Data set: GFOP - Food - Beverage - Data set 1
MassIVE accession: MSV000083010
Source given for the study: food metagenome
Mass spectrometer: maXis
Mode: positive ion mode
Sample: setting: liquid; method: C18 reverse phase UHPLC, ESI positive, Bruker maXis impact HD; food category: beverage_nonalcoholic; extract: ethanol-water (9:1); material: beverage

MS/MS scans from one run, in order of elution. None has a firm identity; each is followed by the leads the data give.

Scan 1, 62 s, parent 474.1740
346.1374; I=18
345.1289; I=100 C15H17N6O4+
327.1213; I=39
302.1225; I=8
284.1141; I=16
259.1216; I=6
Assignment: Likely Folinic acid, Nc1nc(=O)c2c([nH]1)NCC(CNc1ccc(C(=O)NC(CCC(=O)O)C(=O)O)cc1)N2C=O (C20H23N7O7, [M+H]+). Likely class: Carboxylic acids and derivatives.
Structure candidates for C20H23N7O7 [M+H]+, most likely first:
  Folinic acid, Nc1nc(=O)c2c([nH]1)NCC(CNc1ccc(C(=O)NC(CCC(=O)O)C(=O)O)cc1)N2C=O 74%
  CN1C(=O)c2nc(N)nc(=O)n2CC1CNc1ccc(C(=O)NC(CCC(=O)O)C(=O)O)cc1 5%
  10-Formyltetrahydrofolate, Nc1nc2c(c(=O)[nH]1)NC(CN(C=O)c1ccc(C(=O)NC(CCC(=O)O)C(=O)O)cc1)CN2 3%
  not listed 18%

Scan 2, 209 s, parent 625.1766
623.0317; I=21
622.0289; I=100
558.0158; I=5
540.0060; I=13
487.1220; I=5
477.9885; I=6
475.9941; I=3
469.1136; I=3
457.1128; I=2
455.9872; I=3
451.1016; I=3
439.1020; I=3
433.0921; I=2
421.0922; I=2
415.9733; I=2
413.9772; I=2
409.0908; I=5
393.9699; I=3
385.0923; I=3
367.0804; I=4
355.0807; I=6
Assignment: The ion is C28H33O16+. Much of the strong signal is not assigned to this ion.

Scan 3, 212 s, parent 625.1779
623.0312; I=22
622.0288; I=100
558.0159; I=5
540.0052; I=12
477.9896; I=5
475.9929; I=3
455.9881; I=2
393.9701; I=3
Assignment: The ion is C28H33O16+. Much of the strong signal is not assigned to this ion.

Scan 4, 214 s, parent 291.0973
245.0899; I=8
227.0804; I=22 C13H11N2O2+
201.1008; I=6 C12H13N2O+
200.0709; I=8 C12H10NO2+
188.0703; I=32 C11H10NO2+
186.0741; I=6
185.0709; I=56 C11H9N2O+
184.0761; I=8 C12H10NO+
171.0638; I=6
170.0596; I=40 C11H8NO+
160.0932; I=13
159.0914; I=100 C10H11N2+
158.0827; I=12 C10H10N2+•
157.0757; I=8 C10H9N2+
146.0601; I=23 C9H8NO+
144.0809; I=9 C10H10N+
143.0721; I=5
142.0640; I=15 C10H8N+
132.0799; I=38 C9H10N+
131.0687; I=6
130.0651; I=70 C9H8N+
118.0648; I=10 C8H8N+
Assignment: [M+H]+ of C14H14N2O5; best candidate, uncertain: Malonyltryptophan, O=C(O)CC(=O)NC(Cc1c[nH]c2ccccc12)C(=O)O. Likely class: Carboxylic acids and derivatives.
Structure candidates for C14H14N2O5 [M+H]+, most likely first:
  Malonyltryptophan, O=C(O)CC(=O)NC(Cc1c[nH]c2ccccc12)C(=O)O 66%
  not listed 34%

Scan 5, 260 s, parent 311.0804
311.0801; I=22 C12H15N4O4S+ (precursor)
245.1016; I=10 C12H13N4O2+
230.0795; I=4
218.0230; I=10 C6H8N3O4S+
173.0573; I=8
157.0795; I=6
157.0486; I=2
157.0146; I=2
156.0759; I=100 C6H10N3O2+
156.0109; I=46 C6H6NO2S+
155.0700; I=10 C8H11O3+
154.0608; I=11 C6H8N3O2+
141.0536; I=3
127.0477; I=3
110.0605; I=3
109.0474; I=2
108.0447; I=29 C6H6NO+
92.0497; I=8 C6H6N+
Assignment: Likely Sulfadimethoxine, COc1cc(NS(=O)(=O)c2ccc(N)cc2)nc(OC)n1 (C12H14N4O4S, [M+H]+). Likely class: Benzene and substituted derivatives.
Structure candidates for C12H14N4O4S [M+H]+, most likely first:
  Sulfadimethoxine, COc1cc(NS(=O)(=O)c2ccc(N)cc2)nc(OC)n1 79%
  sulphamoprine, COc1cc(OC)nc(NS(=O)(=O)c2ccc(N)cc2)n1 9%
  Sulfadoxine, COc1ncnc(NS(=O)(=O)c2ccc(N)cc2)c1OC 5%
  not listed 7%

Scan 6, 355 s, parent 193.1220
147.1159; I=15 C11H15+
146.0725; I=5
139.0703; I=9
138.0661; I=100
137.0579; I=18
135.0441; I=11 C8H7O2+
133.0625; I=5
123.0426; I=20
119.0842; I=9
119.0487; I=13 C8H7O+
117.0679; I=7
110.0702; I=27
109.0645; I=16 C7H9O+
107.0483; I=6 C7H7O+
105.0703; I=37 C8H9+
105.0443; I=13
95.0499; I=5 C6H7O+
93.0707; I=10 C7H9+
91.0548; I=74 C7H7+
83.0617; I=5
81.0698; I=10 C6H9+
79.0547; I=14 C6H7+
Assignment: The ion is C12H17O2+.
Structure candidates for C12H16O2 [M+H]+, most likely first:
  ibufenac, CC(C)Cc1ccc(CC(=O)O)cc1 23%
  4-pentylbenzoic acid, CCCCCc1ccc(C(=O)O)cc1 12%
  not listed 65%

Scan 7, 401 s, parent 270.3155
270.3155; I=100 C18H40N+ (precursor)
159.1939; I=3
158.1899; I=33 C10H24N+
156.1738; I=5 C10H22N+
Assignment: Likely Dimethyldioctylammonium, CCCCCCCC[N+](C)(C)CCCCCCCC (C18H40N, [M]+). Likely class: Organonitrogen compounds.
Structure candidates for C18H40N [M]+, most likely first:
  Dimethyldioctylammonium, CCCCCCCC[N+](C)(C)CCCCCCCC 83%
  not listed 17%

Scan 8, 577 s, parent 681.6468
681.6474; I=3 C42H85N2O4+ (precursor)
663.6379; I=10 C42H83N2O3+
647.6351; I=8
646.6288; I=47
645.6295; I=87 C42H81N2O2+
382.3880; I=24
381.3839; I=100 C24H49N2O+
365.3619; I=5
364.3570; I=18 C24H46NO+
283.2621; I=3
209.0780; I=3
184.0737; I=16 C9H12O4+•
100.1123; I=7 C6H14N+
Assignment: Tentatively CCCCCCC(O)CCCCCCCCCCC(=O)NCCCCCCNC(=O)CCCCCCCCCCC(O)CCCCCC or a related isomer (C42H84N2O4, [M+H]+). Likely class: Fatty Acyls.
Structure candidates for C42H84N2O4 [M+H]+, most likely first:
  CCCCCCC(O)CCCCCCCCCCC(=O)NCCCCCCNC(=O)CCCCCCCCCCC(O)CCCCCC 51%
  CCCCCCCCC(O)CCCCCCCCC(=O)NCCCCCCNC(=O)CCCCCCCCC(O)CCCCCCCC 4%
  not listed 45%

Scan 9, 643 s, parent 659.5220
659.5226; I=100 C39H72NaO6+ (precursor)
571.4719; I=6
551.4905; I=3
551.3304; I=3
550.4904; I=6
549.4883; I=9
431.3122; I=7 C25H44NaO4+
409.3306; I=7
377.2654; I=9 C21H38NaO4+
356.2867; I=5
355.2840; I=13
211.2090; I=3
Assignment: Ion formula probably C39H72NaO6+.

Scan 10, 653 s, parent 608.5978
605.4377; I=3
590.5894; I=7 C39H76NO2+
560.5774; I=3
308.2945; I=3
283.2640; I=4 C18H35O2+
282.2812; I=8
268.2644; I=6 C17H34NO+
264.2703; I=4
255.2521; I=5
254.2462; I=25 C16H32NO+
251.2533; I=5
250.2540; I=21 C17H32N+
237.2422; I=14
236.2372; I=100 C16H30N+
224.2361; I=14 C15H30N+
Assignment: Tentatively the lipid Cer 39:1;O2 (C39H77NO3, [M+H]+).

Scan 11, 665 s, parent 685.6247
668.6173; I=8
667.6147; I=15 C44H79N2O2+
404.3717; I=5
403.3669; I=21 C26H47N2O+
402.3543; I=5
401.3552; I=19
388.3493; I=5
387.3457; I=30
386.3423; I=100 C26H44NO+
385.3291; I=21
384.3269; I=62 C26H42NO+
367.2969; I=3
355.2972; I=8
131.0843; I=3
122.0965; I=3
117.0704; I=2
105.0698; I=10 C8H9+
Assignment: Ion formula probably C44H81N2O3+.
Structure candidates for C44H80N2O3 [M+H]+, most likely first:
  CCCCCCCCCCCCCCCCCC(=O)NCc1cccc(CNC(=O)CCCCCCCCCCC(O)CCCCCC)c1 26%
  not listed 74%

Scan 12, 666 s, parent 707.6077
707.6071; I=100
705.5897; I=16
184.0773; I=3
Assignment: Ion formula probably C44H84ClN2S+. A better scan would help confirm this.

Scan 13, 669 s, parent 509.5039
310.3117; I=12 C20H40NO+
300.3097; I=7
299.3053; I=19 C18H39N2O+
283.2812; I=27
282.2795; I=100 C18H36NO+
281.2938; I=13 C18H37N2+
272.2754; I=6
271.2722; I=12 C16H35N2O+
255.2514; I=16
254.2477; I=88 C16H32NO+
253.2610; I=12
226.2162; I=7 C14H28NO+
Assignment: Tentatively N-[2-(tetradecanoylamino)ethyl]hexadecanamide, CCCCCCCCCCCCCCCC(=O)NCCNC(=O)CCCCCCCCCCCCC or a related isomer (C32H64N2O2, [M+H]+). Likely class: Fatty Acyls.
Structure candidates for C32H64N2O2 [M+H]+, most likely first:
  N-[2-(tetradecanoylamino)ethyl]hexadecanamide, CCCCCCCCCCCCCCCC(=O)NCCNC(=O)CCCCCCCCCCCCC 50%
  not listed 50%

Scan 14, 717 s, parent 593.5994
593.6019; I=9 C38H77N2O2+ (precursor)
591.3704; I=4
338.3420; I=3
328.3423; I=8
327.3381; I=26 C20H43N2O+
311.3132; I=21
310.3105; I=100 C20H40NO+
309.3263; I=18 C20H41N2+
Assignment: Likely CCCCCCCCCCCCCCCCCC(=O)NCCNC(=O)CCCCCCCCCCCCCCCCC or a close isomer (C38H76N2O2, [M+H]+). Likely class: Fatty Acyls.
Structure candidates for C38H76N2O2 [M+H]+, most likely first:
  CCCCCCCCCCCCCCCCCC(=O)NCCNC(=O)CCCCCCCCCCCCCCCCC 75%
  not listed 25%

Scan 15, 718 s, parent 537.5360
537.5361; I=4 C34H69N2O2+ (precursor)
300.3093; I=5
299.3057; I=21 C18H39N2O+
284.2849; I=3
283.2818; I=23
282.2792; I=100 C18H36NO+
281.2950; I=14 C18H37N2+
Assignment: Tentatively N-[2-(hexadecanoylamino)ethyl]hexadecanamide, CCCCCCCCCCCCCCCC(=O)NCCNC(=O)CCCCCCCCCCCCCCC or a related isomer (C34H68N2O2, [M+H]+). Likely class: Fatty Acyls.
Structure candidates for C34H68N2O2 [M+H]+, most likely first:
  N-[2-(hexadecanoylamino)ethyl]hexadecanamide, CCCCCCCCCCCCCCCC(=O)NCCNC(=O)CCCCCCCCCCCCCCC 68%
  not listed 32%

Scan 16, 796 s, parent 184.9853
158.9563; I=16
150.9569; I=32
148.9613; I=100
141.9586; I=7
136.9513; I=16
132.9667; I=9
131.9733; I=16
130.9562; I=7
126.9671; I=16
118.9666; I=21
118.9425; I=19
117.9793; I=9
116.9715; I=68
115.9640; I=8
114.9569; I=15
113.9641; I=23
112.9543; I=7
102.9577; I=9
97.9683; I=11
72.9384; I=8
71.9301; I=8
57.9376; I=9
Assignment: Likely inorganic or metal-containing ion.
